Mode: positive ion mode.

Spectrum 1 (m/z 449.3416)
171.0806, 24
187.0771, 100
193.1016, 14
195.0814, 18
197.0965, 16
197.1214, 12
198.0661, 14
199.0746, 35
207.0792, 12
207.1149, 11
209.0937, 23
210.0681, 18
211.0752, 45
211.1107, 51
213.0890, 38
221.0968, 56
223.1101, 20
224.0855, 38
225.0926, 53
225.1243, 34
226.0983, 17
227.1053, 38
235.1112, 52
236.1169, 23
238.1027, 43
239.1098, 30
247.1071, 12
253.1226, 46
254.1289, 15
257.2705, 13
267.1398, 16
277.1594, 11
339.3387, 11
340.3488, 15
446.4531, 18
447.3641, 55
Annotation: Tentative composition C31H45O2+. This scan alone may not settle the call. tR 10.0 min.

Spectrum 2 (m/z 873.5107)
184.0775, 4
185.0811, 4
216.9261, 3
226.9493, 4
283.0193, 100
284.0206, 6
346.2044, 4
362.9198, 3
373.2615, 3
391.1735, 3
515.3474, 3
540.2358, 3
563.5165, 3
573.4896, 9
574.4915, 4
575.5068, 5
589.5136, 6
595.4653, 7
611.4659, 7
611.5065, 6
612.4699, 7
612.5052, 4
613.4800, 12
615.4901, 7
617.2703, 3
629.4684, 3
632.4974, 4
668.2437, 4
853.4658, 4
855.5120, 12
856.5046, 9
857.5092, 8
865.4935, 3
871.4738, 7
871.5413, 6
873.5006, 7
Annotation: A weak lead: PI 34:2;O, C43H79O14P, [M+Na]+. tR 12.2 min.
Peak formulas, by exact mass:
  873.5006: precursor
  589.5136: C36H70NaO4+
  573.4896: C37H65O4+
  283.0193: C6H13NaO9P+

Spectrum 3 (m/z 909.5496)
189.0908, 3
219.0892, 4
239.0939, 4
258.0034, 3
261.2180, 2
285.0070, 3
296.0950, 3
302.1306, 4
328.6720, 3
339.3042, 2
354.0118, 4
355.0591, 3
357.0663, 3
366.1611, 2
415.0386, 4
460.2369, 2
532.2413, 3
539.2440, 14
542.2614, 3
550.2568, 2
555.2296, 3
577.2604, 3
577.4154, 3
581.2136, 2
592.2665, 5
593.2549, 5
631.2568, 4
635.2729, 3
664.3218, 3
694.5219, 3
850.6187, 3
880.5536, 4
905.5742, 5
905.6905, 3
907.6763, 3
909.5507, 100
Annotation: Tentative composition C55H74N4NaO6+. This ion alone may not settle the call. tR 12.0 min.
Peak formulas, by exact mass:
  909.5507: precursor
  593.2549: C38H36NNaO4+•
  581.2136: C34H30N4NaO4+
  577.2604: C37H37O6+
  555.2296: C36H31N2O4+
  542.2614: C30H37N3NaO5+
  339.3042: C25H39+
  302.1306: C10H21N3NaO6+
  296.0950: C20H12N2O+•
  239.0939: C15H13NO2+•
  219.0892: C13H12N2Na+
  189.0908: C12H13O2+

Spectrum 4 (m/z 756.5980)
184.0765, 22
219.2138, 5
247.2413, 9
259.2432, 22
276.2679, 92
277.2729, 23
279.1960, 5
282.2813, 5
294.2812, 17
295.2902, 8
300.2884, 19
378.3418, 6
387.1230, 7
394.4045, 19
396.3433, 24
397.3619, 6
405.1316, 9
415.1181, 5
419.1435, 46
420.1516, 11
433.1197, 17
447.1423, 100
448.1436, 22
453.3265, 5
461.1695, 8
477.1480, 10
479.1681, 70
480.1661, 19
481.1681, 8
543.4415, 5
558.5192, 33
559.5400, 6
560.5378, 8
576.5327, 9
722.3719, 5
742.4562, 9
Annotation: Tentative composition C43H82NO9+. This scan alone may not settle the call. Much of the strong signal is not assigned to this ion. tR 10.2 min.

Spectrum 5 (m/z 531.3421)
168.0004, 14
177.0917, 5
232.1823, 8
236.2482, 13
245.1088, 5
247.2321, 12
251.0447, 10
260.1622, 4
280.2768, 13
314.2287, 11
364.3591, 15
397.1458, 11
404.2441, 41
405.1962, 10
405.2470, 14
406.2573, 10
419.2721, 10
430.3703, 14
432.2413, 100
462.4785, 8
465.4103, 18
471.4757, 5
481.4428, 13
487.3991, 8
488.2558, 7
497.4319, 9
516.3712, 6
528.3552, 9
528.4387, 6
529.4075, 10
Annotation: Formula candidates: C30H47N2O6+, score 0.10. tR 11.0 min.

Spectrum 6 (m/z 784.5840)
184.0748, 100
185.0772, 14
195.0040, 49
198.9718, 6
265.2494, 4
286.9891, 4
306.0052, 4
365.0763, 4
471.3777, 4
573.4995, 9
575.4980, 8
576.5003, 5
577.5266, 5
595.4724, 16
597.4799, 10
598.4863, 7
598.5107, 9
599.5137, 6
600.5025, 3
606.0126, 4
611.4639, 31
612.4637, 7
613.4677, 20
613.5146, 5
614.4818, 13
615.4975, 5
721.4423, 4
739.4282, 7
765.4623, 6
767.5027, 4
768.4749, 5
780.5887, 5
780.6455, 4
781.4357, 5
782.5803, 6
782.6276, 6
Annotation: Likely the lipid PC 36:3 (C44H82NO8P, [M+H]+). tR 12.1 min.
Peak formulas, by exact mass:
  615.4975: C39H67O5+
  611.4639: C32H68O8P+
  599.5137: C36H72O4P+
  595.4724: C35H66NO4P+•
  576.5003: C36H66NO4+
  573.4995: C34H70O4P+
  184.0748: C12H10NO+

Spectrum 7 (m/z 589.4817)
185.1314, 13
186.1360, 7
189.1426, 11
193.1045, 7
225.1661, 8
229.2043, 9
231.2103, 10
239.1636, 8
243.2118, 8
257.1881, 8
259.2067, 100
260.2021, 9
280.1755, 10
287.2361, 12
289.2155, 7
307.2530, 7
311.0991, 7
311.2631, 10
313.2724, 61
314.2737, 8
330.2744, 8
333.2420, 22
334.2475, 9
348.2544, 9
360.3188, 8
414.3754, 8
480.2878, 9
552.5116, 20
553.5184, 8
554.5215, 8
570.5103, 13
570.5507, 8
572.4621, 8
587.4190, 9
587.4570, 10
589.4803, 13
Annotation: Tentative composition C37H65O5+. tR 10.0 min.

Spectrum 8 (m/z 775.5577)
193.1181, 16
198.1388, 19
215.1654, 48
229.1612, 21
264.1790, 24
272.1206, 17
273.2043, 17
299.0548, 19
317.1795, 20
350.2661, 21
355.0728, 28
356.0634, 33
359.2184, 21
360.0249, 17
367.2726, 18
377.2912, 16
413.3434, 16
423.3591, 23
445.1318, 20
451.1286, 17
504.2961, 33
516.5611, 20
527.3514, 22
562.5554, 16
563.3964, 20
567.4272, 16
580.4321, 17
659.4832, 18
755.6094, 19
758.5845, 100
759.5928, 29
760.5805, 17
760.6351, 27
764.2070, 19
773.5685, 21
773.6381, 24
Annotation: Tentative composition C46H79O7S+. This scan alone may not settle the call. tR 10.5 min.

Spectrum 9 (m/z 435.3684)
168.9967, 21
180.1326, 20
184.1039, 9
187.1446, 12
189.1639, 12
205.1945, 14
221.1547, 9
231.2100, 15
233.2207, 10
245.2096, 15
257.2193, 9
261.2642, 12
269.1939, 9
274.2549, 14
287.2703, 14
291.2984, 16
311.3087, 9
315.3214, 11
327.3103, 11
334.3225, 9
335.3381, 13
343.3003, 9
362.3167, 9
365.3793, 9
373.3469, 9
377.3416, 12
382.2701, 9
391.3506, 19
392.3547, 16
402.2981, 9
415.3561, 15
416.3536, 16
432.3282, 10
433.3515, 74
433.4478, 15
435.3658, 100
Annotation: Formula candidates: C25H47N4O2+, score 0.12. tR 10.1 min.

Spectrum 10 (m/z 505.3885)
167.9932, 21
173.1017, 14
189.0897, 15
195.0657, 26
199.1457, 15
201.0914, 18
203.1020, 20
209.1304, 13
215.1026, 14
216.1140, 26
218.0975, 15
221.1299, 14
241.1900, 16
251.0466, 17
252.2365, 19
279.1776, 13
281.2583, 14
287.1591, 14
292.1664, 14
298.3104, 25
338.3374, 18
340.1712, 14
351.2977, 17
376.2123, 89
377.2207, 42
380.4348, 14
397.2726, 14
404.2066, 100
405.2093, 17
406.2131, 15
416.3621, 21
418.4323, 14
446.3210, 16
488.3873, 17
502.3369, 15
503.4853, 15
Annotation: Tentative composition C31H53O5+. Much of the strong signal is not assigned to this ion. tR 10.4 min.

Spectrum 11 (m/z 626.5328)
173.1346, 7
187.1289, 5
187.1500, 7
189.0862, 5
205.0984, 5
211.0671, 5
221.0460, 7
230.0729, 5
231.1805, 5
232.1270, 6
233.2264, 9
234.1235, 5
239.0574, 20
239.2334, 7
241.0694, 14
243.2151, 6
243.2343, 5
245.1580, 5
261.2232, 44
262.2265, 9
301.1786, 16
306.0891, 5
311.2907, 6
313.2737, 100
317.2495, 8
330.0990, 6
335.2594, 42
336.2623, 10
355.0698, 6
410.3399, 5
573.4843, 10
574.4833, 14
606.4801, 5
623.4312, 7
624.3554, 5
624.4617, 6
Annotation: Tentative composition C37H72NO6+. This scan alone may not settle the call. tR 10.3 min.
Peak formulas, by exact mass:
  574.4833: C36H64NO4+ loss of CH8O2
  335.2594: C24H33N+•
  313.2737: C19H37O3+
  301.1786: C19H25O3+
  233.2264: C17H29+

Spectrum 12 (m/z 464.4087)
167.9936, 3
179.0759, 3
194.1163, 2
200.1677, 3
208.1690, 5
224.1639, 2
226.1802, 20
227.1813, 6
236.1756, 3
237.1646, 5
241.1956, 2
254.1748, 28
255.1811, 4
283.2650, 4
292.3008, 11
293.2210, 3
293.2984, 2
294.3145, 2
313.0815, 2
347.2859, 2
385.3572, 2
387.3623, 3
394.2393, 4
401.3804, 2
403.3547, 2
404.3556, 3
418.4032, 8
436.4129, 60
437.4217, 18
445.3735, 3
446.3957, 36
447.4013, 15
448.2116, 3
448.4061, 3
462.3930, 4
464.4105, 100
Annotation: Ion formula C29H54NO3+; adduct and structure open. This scan alone may not settle the call. tR 9.9 min.
Peak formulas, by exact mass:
  464.4105: precursor
  436.4129: C28H54NO2+ loss of CO
  418.4032: C28H52NO+ loss of CH2O2
  387.3623: C27H47O+ loss of C2H7NO2
  294.3145: C20H40N+
  292.3008: C20H38N+
  254.1748: C14H24NO3+
  237.1646: C18H21+
  226.1802: C13H24NO2+
  208.1690: C13H22NO+

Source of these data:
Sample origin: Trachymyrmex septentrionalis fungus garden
MS platform: maXis
Sample metadata: method: C18 reversed phase, ESI, maXis Q-TOF; material: fungus garden; extract: dichloromethane/methanol
Project: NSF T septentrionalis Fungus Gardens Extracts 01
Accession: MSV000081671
